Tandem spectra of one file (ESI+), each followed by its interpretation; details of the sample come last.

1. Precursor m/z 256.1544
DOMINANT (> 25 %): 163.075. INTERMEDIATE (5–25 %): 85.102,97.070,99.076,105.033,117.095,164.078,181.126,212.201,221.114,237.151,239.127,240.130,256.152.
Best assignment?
Likely formula C13H18O4 ([M+NH4]+, ion C13H22NO4+). Likely class: Benzene and substituted derivatives. This scan alone may not settle the call. Retention 4.2 min.
Assigned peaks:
m/z 85.102 C6H13+
m/z 105.033 C7H5O+
m/z 163.075 C10H11O2+ loss of C3H11NO2
m/z 239.127 C13H19O4+ loss of NH3
m/z 256.152 C13H22NO4+ (precursor)

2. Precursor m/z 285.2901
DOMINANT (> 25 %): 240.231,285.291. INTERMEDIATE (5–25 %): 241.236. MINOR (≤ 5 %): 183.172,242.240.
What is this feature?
Likely formula C17H36N2O ([M+H]+, ion C17H37N2O+). Retention 4.8 min.
Assigned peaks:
m/z 240.231 C15H30NO+ loss of C2H7N
m/z 285.291 C17H37N2O+ (precursor)
Possible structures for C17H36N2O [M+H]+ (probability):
10% N-[3-(Dimethylamino)propyl]dodecanamide, CCCCCCCCCCCC(=O)NCCCN(C)C
9% N-[2-(dimethylamino)ethyl]tridecanamide, CCCCCCCCCCCCC(=O)NCCN(C)C
6% N-[3-(ethylamino)propyl]dodecanamide, CCCCCCCCCCCC(=O)NCCCNCC
75% none of these

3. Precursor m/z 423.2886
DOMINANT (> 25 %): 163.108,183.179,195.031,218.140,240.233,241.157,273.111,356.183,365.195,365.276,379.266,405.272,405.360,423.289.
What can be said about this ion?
Tentatively CCCCCCCCCCCC(=O)NCCC[N+](C)(C)CC(O)CS(=O)(=O)[O-] or a related isomer (C20H42N2O5S, [M+H]+). Retention 4.8 min.

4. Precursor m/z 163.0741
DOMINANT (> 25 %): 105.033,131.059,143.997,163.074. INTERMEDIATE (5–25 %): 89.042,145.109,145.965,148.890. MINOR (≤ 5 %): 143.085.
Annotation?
Ion formula C10H11O2+; adduct and structure open. This scan alone may not settle the call. Retention 4.1 min.

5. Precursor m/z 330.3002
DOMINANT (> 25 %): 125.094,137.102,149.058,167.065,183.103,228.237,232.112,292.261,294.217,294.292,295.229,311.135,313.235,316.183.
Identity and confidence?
Tentative composition C19H40NO3+. Much of the strong signal is not assigned to this ion. Retention 5.2 min.

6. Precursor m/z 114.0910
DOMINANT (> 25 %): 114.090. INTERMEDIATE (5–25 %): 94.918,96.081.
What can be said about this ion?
Ion formula C6H12NO+; adduct and structure open. This scan alone may not settle the call. Retention 4.7 min.

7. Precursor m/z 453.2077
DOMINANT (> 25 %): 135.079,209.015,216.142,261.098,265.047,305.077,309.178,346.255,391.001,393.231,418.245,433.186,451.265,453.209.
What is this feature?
No formula scored well. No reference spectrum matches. Retention 4.3 min.

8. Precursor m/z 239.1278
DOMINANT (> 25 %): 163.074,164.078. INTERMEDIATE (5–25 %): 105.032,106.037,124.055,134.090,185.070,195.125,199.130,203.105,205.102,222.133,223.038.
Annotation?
Likely formula C13H18O4 ([M+H]+, ion C13H19O4+). Likely class: Benzene and substituted derivatives. This scan alone may not settle the call. Retention 4.1 min.
Assigned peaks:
m/z 163.074 C10H11O2+ loss of C3H8O2
m/z 203.105 C13H15O2+ loss of 2 H2O
Possible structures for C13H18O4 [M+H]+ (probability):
17% 1-(2-hydroxypropoxy)propan-2-yl benzoate, CC(O)COCC(C)OC(=O)c1ccccc1
8% 1-(1-hydroxypropan-2-yloxy)propan-2-yl benzoate, CC(CO)OCC(C)OC(=O)c1ccccc1
8% 2-(2-hydroxypropoxy)propyl benzoate, CC(O)COC(C)COC(=O)c1ccccc1
5% 3-(3-hydroxypropoxy)propyl benzoate, O=C(OCCCOCCCO)c1ccccc1
4% 2-(1-hydroxypropan-2-yloxy)propyl benzoate, CC(CO)OC(C)COC(=O)c1ccccc1
58% none of these

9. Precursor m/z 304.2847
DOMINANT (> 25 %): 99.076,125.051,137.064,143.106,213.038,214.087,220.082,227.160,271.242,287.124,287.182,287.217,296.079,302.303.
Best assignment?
Tentative composition C17H38NO3+. This scan alone may not settle the call. Much of the strong signal is not assigned to this ion. Retention 5.2 min.

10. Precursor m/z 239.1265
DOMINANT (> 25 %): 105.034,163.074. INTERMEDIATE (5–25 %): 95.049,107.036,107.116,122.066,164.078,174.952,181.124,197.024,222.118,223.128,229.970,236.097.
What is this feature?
Likely formula C13H18O4 ([M+H]+, ion C13H19O4+). Likely class: Benzene and substituted derivatives. This scan alone may not settle the call. Retention 4.1 min.
Assigned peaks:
m/z 95.049 C6H7O+
m/z 105.034 C7H5O+
m/z 163.074 C10H11O2+ loss of C3H8O2
m/z 181.124 C11H17O2+ loss of C2H2O2
Possible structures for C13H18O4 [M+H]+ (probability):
17% 1-(2-hydroxypropoxy)propan-2-yl benzoate, CC(O)COCC(C)OC(=O)c1ccccc1
8% 1-(1-hydroxypropan-2-yloxy)propan-2-yl benzoate, CC(CO)OCC(C)OC(=O)c1ccccc1
8% 2-(2-hydroxypropoxy)propyl benzoate, CC(O)COC(C)COC(=O)c1ccccc1
5% 3-(3-hydroxypropoxy)propyl benzoate, O=C(OCCCOCCCO)c1ccccc1
4% 2-(1-hydroxypropan-2-yloxy)propyl benzoate, CC(CO)OC(C)COC(=O)c1ccccc1
58% none of these

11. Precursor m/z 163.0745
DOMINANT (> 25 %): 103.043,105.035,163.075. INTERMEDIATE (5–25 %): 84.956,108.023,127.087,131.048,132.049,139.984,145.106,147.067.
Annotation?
Ion formula C10H11O2+; adduct and structure open. This scan alone may not settle the call. Retention 4.2 min.

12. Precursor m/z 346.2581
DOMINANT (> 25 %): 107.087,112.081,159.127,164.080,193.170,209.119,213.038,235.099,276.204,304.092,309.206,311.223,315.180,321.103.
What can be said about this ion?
Tentative composition C18H36NO5+. This scan alone may not settle the call. Much of the strong signal is not assigned to this ion. Retention 3.9 min.

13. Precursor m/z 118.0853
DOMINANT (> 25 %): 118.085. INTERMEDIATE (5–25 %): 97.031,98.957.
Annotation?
Ion formula C5H12NO2+; adduct and structure open. This scan alone may not settle the call. Retention 4.0 min.

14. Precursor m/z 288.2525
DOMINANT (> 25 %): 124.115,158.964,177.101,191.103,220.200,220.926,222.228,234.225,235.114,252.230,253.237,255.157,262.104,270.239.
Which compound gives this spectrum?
Tentative composition C16H34NO3+. Much of the strong signal is not assigned to this ion. Retention 4.4 min.

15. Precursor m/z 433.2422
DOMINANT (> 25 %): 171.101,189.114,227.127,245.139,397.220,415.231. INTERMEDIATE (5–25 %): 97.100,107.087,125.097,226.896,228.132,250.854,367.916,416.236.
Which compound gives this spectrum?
Tentative composition C21H37O9+. Retention 4.5 min.
Assigned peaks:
m/z 97.100 C7H13+
m/z 107.087 C8H11+
m/z 125.097 C8H13O+
m/z 171.101 C9H15O3+
m/z 189.114 C9H17O4+
m/z 227.127 C12H19O4+
m/z 245.139 C12H21O5+
m/z 397.220 C21H33O7+ loss of 2 H2O
m/z 415.231 C21H35O8+ loss of H2O

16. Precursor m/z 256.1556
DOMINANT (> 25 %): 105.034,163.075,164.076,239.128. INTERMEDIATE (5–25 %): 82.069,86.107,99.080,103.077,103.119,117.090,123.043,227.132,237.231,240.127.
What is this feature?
Likely formula C13H18O4 ([M+NH4]+, ion C13H22NO4+). Likely class: Benzene and substituted derivatives. This scan alone may not settle the call. Retention 4.3 min.
Assigned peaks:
m/z 99.080 C6H11O+
m/z 105.034 C7H5O+
m/z 117.090 C6H13O2+
m/z 123.043 C7H7O2+
m/z 163.075 C10H11O2+ loss of C3H11NO2
m/z 239.128 C13H19O4+ loss of NH3

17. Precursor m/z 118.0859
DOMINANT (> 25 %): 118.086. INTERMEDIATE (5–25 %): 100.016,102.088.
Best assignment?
Tentative composition C5H12NO2+. This scan alone may not settle the call. Retention 4.4 min.

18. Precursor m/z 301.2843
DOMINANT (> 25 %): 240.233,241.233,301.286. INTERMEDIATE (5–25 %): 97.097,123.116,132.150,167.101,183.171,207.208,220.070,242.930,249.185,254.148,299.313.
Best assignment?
Tentative composition C17H37N2O2+. Retention 4.8 min.
Assigned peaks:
m/z 123.116 C9H15+
m/z 240.233 C15H30NO+ loss of C2H7NO
m/z 301.286 C17H37N2O2+ (precursor)
Possible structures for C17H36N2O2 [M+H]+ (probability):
38% lauramidopropyl dimethylamine oxide, CCCCCCCCCCCC(=O)NCCC[N+](C)(C)[O-]
3% N-[3-(2-hydroxyethylamino)propyl]dodecanamide, CCCCCCCCCCCC(=O)NCCCNCCO
59% none of these

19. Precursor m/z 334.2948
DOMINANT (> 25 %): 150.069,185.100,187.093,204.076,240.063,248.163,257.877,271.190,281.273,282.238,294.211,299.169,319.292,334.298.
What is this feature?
Tentative composition C18H40NO4+. Another ion of the same compound would help confirm this. Much of the strong signal is not assigned to this ion. Retention 5.1 min.

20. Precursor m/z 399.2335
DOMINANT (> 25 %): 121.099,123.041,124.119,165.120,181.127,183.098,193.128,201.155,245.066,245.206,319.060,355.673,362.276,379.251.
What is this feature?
No formula scored well. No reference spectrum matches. Retention 4.1 min.

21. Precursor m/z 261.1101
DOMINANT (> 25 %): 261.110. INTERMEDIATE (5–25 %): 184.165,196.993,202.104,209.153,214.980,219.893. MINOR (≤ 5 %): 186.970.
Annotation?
Tentative composition C13H18NaO4+. Another ion of the same compound would help confirm this. Much of the strong signal is not assigned to this ion. Retention 4.8 min.

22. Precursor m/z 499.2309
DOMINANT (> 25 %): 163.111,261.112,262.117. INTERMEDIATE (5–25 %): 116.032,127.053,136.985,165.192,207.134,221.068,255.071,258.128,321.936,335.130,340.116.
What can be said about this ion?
Ion formula C26H36NaO8+; adduct and structure open. Another ion of the same compound would help confirm this. Retention 4.2 min.

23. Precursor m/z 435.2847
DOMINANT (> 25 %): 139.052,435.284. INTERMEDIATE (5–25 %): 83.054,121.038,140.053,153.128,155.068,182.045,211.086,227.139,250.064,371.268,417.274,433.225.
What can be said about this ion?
Precursor loses H2O to 417.274, CH2O2 + H2O to 371.268. By mass alone: 153.128 C10H17O+. No formula scored well. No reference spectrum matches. Retention 4.9 min.

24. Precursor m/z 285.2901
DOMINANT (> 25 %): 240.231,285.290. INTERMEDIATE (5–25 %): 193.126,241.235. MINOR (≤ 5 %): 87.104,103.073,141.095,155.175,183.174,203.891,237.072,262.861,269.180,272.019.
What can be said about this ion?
Tentative composition C17H37N2O+. Retention 4.9 min.
Assigned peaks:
m/z 183.174 C12H23O+
m/z 240.231 C15H30NO+ loss of C2H7N
m/z 285.290 C17H37N2O+ (precursor)
Possible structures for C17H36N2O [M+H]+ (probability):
19% N-[2-(dimethylamino)ethyl]tridecanamide, CCCCCCCCCCCCC(=O)NCCN(C)C
10% N-[3-(Dimethylamino)propyl]dodecanamide, CCCCCCCCCCCC(=O)NCCCN(C)C
5% N-[3-(ethylamino)propyl]dodecanamide, CCCCCCCCCCCC(=O)NCCCNCC
66% none of these

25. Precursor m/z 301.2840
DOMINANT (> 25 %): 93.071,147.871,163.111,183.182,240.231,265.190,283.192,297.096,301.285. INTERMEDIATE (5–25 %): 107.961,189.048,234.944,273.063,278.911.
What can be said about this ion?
Tentative composition C17H37N2O2+. This scan alone may not settle the call. Much of the strong signal is not assigned to this ion. Retention 4.9 min.

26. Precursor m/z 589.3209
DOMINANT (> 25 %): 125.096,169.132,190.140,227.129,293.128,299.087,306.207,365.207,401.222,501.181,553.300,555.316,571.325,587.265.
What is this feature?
Tentative composition C29H49O12+. Another ion of the same compound would help confirm this. Much of the strong signal is not assigned to this ion. Retention 5.2 min.

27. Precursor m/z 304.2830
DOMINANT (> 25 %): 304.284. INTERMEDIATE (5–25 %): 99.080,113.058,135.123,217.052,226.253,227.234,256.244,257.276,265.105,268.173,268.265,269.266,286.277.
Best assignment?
Tentative composition C17H38NO3+. This scan alone may not settle the call. Retention 5.2 min.

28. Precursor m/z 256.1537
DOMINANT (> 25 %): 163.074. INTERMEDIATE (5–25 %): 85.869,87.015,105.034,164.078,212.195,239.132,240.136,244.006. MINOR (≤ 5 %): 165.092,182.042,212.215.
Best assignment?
Likely formula C13H18O4 ([M+NH4]+, ion C13H22NO4+). Likely class: Benzene and substituted derivatives. This scan alone may not settle the call. Retention 4.2 min.
Assigned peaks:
m/z 105.034 C7H5O+
m/z 163.074 C10H11O2+ loss of C3H11NO2
m/z 165.092 C10H13O2+ loss of C3H9NO2

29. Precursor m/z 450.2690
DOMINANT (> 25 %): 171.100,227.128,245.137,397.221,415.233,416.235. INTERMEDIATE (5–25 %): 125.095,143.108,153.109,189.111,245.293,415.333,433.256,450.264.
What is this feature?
Tentative composition C21H40NO9+. Retention 4.5 min.
Assigned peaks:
m/z 125.095 C8H13O+
m/z 143.108 C8H15O2+
m/z 171.100 C9H15O3+
m/z 189.111 C9H17O4+
m/z 227.128 C12H19O4+
m/z 245.137 C12H21O5+
m/z 397.221 C21H33O7+ loss of 2 H2O + NH3
m/z 415.233 C21H35O8+ loss of H2O + NH3

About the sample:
Organism: Homo sapiens
Instrument: maXis
Study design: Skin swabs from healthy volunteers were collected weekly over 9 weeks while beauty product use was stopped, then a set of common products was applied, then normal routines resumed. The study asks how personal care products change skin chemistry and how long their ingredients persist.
Treatment: personal products resumed
Clinical group: healthy
Method: C18 positive ESI, maXis Q-TOF
Time: week 9
Material: skin swab, Foot
Dataset: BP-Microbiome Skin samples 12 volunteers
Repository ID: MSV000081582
